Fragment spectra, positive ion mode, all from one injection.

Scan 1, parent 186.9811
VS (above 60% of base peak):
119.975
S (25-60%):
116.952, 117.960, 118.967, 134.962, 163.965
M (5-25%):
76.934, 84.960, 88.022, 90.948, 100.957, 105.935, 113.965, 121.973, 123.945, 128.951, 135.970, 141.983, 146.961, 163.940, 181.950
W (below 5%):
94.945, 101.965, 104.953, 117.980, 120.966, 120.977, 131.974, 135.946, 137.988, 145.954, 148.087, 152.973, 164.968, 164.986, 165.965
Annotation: Reads as inorganic or metal-containing ion. (p = 0.80). RT = 475 s

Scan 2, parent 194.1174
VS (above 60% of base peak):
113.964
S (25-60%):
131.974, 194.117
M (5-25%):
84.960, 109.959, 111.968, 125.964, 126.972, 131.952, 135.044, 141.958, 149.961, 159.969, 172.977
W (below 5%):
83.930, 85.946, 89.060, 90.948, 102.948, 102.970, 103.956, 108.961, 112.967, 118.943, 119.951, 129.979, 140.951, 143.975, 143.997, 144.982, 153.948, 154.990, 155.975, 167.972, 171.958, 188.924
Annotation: Ion formula probably C11H16NO2+. Much of the strong signal is not assigned to this ion. RT = 475 s

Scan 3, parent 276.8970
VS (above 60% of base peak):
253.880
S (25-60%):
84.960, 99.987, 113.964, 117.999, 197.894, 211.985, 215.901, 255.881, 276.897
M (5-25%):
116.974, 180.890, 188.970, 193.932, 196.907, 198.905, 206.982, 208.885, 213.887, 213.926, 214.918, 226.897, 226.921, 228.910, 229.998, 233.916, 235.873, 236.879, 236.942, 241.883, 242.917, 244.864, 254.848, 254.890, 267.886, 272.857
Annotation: Reads as inorganic or metal-containing ion. This scan alone may not settle the call. (p = 0.59). RT = 475 s

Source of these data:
Organism: Homo sapiens
Mass spectrometer: Q Exactive
Preparation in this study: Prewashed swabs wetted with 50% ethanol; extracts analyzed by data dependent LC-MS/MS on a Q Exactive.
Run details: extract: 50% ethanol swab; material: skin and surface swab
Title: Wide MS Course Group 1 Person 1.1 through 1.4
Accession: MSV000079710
